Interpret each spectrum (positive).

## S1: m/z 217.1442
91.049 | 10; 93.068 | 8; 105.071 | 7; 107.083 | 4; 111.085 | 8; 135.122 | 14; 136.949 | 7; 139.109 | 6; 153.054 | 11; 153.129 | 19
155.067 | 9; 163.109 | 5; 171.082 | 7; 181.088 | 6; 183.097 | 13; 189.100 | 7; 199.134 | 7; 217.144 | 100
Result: Composition C11H21O4+; not identified further. A better scan would help confirm this. tR 244 s.

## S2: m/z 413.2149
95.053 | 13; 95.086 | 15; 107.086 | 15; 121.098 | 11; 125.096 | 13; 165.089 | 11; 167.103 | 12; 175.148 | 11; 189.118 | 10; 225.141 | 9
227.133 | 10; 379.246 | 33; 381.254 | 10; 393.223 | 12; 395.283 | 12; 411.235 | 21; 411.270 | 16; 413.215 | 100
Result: Composition C19H34NaO8+; not identified further. Another ion of the same compound would help confirm this. tR 247 s.

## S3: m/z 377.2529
95.084 | 7; 97.100 | 14; 99.043 | 12 "C5H7O2+"; 125.096 | 35 "C8H13O+"; 143.108 | 17; 167.105 | 15 "C10H15O2+"; 189.123 | 7; 199.132 | 8 "C11H19O3+ (loss of C8H18O4)"; 217.144 | 100 "C11H21O4+ (loss of C8H16O3)"; 218.147 | 16
221.151 | 9; 267.198 | 7; 313.201 | 13 "C17H29O5+ (loss of C2H8O2)"; 359.244 | 76 "C19H35O6+ (loss of H2O)"; 360.248 | 16; 361.239 | 14; 375.181 | 19; 375.212 | 10
Result: Tentative composition C19H37O7+. tR 248 s.

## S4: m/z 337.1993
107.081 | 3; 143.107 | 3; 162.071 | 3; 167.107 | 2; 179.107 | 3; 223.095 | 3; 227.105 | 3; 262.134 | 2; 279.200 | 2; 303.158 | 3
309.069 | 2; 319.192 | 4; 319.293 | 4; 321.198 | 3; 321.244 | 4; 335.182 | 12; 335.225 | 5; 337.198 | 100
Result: Fragments with one fitting formula: 143.107 C8H15O2+, 107.081 C3H11N2O2+. tR 248 s.

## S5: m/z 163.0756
105.033 | 33 "C7H5O+ (loss of C3H6O)"; 106.037 | 3; 131.051 | 2; 163.076 | 100 "C10H11O2+ precursor"
Result: Ion C10H11O2+, likely [M+H]+ of C10H10O2; structure open. A better scan would help confirm this. Confidence 0.78. tR 250 s.
Structure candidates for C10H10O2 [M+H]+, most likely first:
  Allyl benzoate, C=CCOC(=O)c1ccccc1 0.31
  1-(7-methoxycyclohepta-1,3,4,6-tetraen-1-yl)ethanone, COC1=CC=C=CC=C1C(C)=O 0.09
  Benzoylacetone, CC(=O)CC(=O)c1ccccc1 0.07
  not listed 0.53

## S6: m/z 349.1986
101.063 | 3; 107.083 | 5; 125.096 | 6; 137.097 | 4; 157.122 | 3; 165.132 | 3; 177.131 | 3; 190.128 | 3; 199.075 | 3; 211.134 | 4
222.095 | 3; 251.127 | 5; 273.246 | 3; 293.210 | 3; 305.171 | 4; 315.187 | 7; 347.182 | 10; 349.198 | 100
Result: Tentative composition C20H29O5+. A better scan would help confirm this. tR 251 s.

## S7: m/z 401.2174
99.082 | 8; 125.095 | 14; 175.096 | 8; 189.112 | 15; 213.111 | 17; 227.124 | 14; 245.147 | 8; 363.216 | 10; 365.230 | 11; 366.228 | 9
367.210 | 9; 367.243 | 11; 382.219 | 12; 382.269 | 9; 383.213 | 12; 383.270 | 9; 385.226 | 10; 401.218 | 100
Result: Tentative composition C20H33O8+. A better scan would help confirm this. tR 255 s.

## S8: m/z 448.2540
155.070 | 27 "C8H11O3+"; 173.080 | 15 "C8H13O4+"; 183.105 | 11 "C13H13N+•"; 189.113 | 17 "C9H17O4+"; 217.107 | 12 "C10H17O5+"; 227.130 | 73 "C15H17NO+•"; 243.124 | 14 "C12H19O5+"; 245.137 | 16 "C12H21O5+"; 251.124 | 11; 309.158 | 10
393.230 | 12; 393.270 | 23; 413.218 | 100 "C21H33O8+ (loss of H2O + NH3)"; 414.221 | 18; 431.231 | 22; 431.296 | 11; 433.210 | 91; 434.210 | 16
Result: Tentative composition C21H38NO9+. Another ion of the same compound would help confirm this. Confidence 0.79. tR 257 s.

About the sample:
Study organism: Homo sapiens
MS platform: maXis
Preparation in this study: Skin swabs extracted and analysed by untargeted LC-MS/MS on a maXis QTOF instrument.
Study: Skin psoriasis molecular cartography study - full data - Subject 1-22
